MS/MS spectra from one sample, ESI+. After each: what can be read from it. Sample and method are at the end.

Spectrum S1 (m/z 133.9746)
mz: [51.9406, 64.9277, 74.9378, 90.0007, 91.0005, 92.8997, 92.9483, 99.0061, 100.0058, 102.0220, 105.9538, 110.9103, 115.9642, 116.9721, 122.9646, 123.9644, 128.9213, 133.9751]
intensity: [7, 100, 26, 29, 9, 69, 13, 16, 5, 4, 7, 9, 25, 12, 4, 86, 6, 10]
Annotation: Reads as inorganic or metal-containing ion. It comes off at 12.0 min.

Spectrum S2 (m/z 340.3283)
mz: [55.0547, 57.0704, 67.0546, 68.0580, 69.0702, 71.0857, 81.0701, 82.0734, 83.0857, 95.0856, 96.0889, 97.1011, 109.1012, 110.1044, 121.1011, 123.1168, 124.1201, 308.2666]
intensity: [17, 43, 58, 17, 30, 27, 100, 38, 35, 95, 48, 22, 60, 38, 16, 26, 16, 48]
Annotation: Ion formula probably C22H43O2+. The selected precursor is its M+1 isotope peak. It comes off at 8.7 min.

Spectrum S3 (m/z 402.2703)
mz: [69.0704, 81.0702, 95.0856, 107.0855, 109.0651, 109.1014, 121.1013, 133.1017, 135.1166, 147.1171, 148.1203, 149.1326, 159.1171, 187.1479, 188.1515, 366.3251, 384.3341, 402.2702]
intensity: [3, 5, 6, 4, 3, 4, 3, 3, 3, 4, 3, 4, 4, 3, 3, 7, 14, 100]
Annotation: By mass alone: 149.1326 C11H17+, 109.1014 C8H13+, 109.0651 C7H9O+, 107.0855 C8H11+, 95.0856 C7H11+, 81.0702 C6H9+, 69.0704 C5H9+. No confident formula. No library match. It comes off at 8.1 min.

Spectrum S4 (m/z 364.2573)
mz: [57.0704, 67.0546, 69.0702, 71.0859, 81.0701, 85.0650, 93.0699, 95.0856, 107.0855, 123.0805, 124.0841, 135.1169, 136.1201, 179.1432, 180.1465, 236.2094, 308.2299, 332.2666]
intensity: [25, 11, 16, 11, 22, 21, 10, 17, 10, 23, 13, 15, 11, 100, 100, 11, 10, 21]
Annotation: By mass alone: 123.0805 C8H11O+, 107.0855 C8H11+, 95.0856 C7H11+, 93.0699 C7H9+, 85.0650 C5H9O+, 81.0701 C6H9+, 71.0859 C5H11+, 69.0702 C5H9+, 67.0546 C5H7+, 57.0704 C4H9+. No confident formula. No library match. It comes off at 8.0 min.

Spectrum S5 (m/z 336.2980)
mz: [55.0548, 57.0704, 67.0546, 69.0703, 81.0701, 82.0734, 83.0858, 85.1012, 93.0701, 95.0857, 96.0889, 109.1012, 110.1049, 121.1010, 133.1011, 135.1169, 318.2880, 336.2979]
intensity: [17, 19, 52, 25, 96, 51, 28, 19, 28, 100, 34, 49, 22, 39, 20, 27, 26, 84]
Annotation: Ion formula probably C22H39O2+. The selected precursor is its M+1 isotope peak. It comes off at 8.0 min.

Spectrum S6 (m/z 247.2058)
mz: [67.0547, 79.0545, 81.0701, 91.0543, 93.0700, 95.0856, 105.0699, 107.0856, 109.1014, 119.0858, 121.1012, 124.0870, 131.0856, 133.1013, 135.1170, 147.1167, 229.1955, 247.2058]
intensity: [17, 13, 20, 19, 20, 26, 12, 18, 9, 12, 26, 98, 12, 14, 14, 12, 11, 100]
ion: ["C5H7+", "C6H7+", "C6H9+", "C7H7+", "C7H9+", "C7H11+", "C8H9+", "C8H11+", "C8H13+", "C9H11+", null, null, null, null, null, null, "C17H25+", "precursor"]
Annotation: Ion formula C17H27O+; adduct and structure open. It comes off at 7.8 min.

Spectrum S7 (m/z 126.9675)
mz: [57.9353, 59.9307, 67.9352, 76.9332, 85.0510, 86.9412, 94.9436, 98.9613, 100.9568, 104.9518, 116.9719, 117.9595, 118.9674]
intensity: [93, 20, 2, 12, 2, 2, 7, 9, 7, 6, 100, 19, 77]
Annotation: Reads as inorganic or metal-containing ion. It comes off at 12.0 min.

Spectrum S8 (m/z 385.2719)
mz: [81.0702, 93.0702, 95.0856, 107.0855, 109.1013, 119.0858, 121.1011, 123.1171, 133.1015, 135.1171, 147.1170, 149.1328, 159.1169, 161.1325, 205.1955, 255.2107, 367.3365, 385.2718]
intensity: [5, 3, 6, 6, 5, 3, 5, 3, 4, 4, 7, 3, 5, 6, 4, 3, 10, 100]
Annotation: By mass alone: 161.1325 C12H17+, 149.1328 C11H17+, 123.1171 C9H15+, 119.0858 C9H11+, 109.1013 C8H13+, 107.0855 C8H11+, 95.0856 C7H11+, 93.0702 C7H9+, 81.0702 C6H9+. No confident formula. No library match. It comes off at 8.3 min.

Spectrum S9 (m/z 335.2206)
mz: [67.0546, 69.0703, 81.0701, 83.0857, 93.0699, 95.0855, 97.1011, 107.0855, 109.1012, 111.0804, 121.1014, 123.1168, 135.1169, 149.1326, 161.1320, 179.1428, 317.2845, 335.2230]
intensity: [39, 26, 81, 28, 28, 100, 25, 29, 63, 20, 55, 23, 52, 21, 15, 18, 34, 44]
ion: ["C5H7+", "C5H9+", "C6H9+", "C6H11+", "C7H9+", "C7H11+", "C7H13+", "C8H11+", "C8H13+", "C7H11O+", null, "C9H15+", null, "C11H17+", "C12H17+", "C12H19O+", null, "precursor"]
Annotation: C18H32NaO4+; most likely C18H32O4 as [M+Na]+. No structure assigned. It comes off at 8.8 min.

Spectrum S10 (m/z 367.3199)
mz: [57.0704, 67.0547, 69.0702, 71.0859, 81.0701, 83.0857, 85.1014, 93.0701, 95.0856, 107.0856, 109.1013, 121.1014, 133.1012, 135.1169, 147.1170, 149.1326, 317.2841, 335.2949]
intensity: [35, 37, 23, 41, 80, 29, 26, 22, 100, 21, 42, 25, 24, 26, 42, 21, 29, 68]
ion: ["C4H9+", "C5H7+", "C5H9+", "C5H11+", "C6H9+", "C6H11+", "C6H13+", "C7H9+", "C7H11+", "C8H11+", "C8H13+", null, null, null, null, "C11H17+", "C22H37O+", "C22H39O2+"]
Annotation: Tentatively the lipid FA 22:2;O methyl ester (C23H42O3, [M+H]+). It comes off at 8.2 min.

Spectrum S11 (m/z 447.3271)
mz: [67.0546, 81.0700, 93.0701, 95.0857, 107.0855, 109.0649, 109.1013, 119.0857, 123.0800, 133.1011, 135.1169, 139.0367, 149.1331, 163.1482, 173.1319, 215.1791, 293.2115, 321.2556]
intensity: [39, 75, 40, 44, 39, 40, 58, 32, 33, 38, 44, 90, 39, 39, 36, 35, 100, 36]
ion: ["C5H7+", "C6H9+", "C7H9+", "C7H11+", "C8H11+", "C7H9O+", "C8H13+", "C9H11+", "C8H11O+", null, null, null, "C11H17+", "C12H19+", "C13H17+", "C16H23+", null, null]
Annotation: Ion formula probably C31H43O2+. A better scan would help confirm this. It comes off at 7.9 min.
Structure candidates for C31H42O2 [M+H]+, most likely first: CC(=CCCC(C)=CCC1=C(C)C(=O)c2ccccc2C1=O)CCC=C(C)CCCC(C)C (in silico) (10%) | CC(C)=CCCC(C)=CCCC(C)=CCCC1(C)CCc2c(C)c(O)c3ccccc3c2O1 (3%) | other (87%)

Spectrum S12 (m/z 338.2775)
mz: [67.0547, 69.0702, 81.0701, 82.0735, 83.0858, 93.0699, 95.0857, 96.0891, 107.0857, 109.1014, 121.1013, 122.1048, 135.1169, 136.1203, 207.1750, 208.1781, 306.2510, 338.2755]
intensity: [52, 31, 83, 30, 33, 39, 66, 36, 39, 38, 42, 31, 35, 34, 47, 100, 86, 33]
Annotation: Neutral losses: CH4O to 306.2510. By mass alone: 109.1014 C8H13+, 107.0857 C8H11+, 95.0857 C7H11+, 93.0699 C7H9+, 83.0858 C6H11+, 81.0701 C6H9+, 69.0702 C5H9+, 67.0547 C5H7+. No confident formula. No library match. It comes off at 8.1 min.

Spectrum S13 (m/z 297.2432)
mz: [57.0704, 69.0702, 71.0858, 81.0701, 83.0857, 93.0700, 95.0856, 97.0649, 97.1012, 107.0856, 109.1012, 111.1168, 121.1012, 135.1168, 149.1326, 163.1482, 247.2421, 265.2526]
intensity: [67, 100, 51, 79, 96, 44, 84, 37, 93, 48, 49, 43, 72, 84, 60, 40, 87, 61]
ion: ["C4H9+", "C5H9+", "C5H11+", "C6H9+", "C6H11+", "C7H9+", "C7H11+", "C6H9O+", "C7H13+", "C8H11+", "C8H13+", "C8H15+", null, null, "C11H17+", "C12H19+", null, null]
Annotation: Ion formula C18H33O3+; adduct and structure open. It comes off at 8.0 min.

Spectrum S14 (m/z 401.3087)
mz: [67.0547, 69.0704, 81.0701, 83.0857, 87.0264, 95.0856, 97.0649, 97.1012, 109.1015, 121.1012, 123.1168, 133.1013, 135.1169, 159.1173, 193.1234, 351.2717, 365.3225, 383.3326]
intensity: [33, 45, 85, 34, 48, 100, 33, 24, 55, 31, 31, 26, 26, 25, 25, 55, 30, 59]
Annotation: By mass alone: 123.1168 C9H15+, 109.1015 C8H13+, 97.1012 C7H13+, 97.0649 C6H9O+, 95.0856 C7H11+, 83.0857 C6H11+, 81.0701 C6H9+, 69.0704 C5H9+, 67.0547 C5H7+. No confident formula. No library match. It comes off at 8.6 min.

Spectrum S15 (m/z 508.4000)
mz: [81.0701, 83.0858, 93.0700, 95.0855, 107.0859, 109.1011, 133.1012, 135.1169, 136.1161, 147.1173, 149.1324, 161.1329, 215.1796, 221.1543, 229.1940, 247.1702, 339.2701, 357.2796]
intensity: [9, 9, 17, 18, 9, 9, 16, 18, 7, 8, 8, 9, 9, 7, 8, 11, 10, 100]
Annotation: C30H54NO5+; most likely C30H50O5 as [M+NH4]+. No structure assigned. Much of the strong signal is not assigned to this ion. It comes off at 8.0 min.

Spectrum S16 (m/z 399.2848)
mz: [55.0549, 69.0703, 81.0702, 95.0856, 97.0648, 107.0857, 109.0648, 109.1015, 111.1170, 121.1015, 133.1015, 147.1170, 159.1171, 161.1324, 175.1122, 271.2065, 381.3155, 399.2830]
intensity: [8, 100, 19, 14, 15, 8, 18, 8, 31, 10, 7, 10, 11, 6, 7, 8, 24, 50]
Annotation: By mass alone: 161.1324 C12H17+, 111.1170 C8H15+, 109.1015 C8H13+, 109.0648 C7H9O+, 107.0857 C8H11+, 97.0648 C6H9O+, 95.0856 C7H11+, 81.0702 C6H9+, 69.0703 C5H9+, 55.0549 C4H7+. Formula candidates: C21H39N2O5+ (score 0.31, explains 90%). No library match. It comes off at 8.6 min.

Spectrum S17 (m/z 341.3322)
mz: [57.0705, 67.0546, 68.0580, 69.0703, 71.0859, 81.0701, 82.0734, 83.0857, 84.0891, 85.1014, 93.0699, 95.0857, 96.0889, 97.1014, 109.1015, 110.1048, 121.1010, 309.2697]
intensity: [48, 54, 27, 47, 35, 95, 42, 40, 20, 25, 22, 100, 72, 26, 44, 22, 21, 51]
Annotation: By mass alone: 109.1015 C8H13+, 97.1014 C7H13+, 95.0857 C7H11+, 93.0699 C7H9+, 85.1014 C6H13+, 83.0857 C6H11+, 81.0701 C6H9+, 71.0859 C5H11+, 69.0703 C5H9+, 67.0546 C5H7+, 57.0705 C4H9+. No confident formula. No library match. It comes off at 8.5 min.

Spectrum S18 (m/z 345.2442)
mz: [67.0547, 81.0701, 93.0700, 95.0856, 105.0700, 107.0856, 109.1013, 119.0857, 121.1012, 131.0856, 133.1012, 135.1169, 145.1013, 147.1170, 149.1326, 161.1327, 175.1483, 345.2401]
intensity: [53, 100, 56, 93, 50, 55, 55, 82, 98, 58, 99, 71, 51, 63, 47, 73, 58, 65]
ion: ["C5H7+", "C6H9+", "C7H9+", "C7H11+", "C8H9+", "C8H11+", "C8H13+", "C9H11+", null, null, null, null, null, null, "C11H17+", "C12H17+", "C13H19+", "precursor"]
Annotation: Ion formula probably C22H33O3+. It comes off at 7.9 min.

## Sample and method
Source given for the study: environmental samples
Instrument: Q Exactive
Method: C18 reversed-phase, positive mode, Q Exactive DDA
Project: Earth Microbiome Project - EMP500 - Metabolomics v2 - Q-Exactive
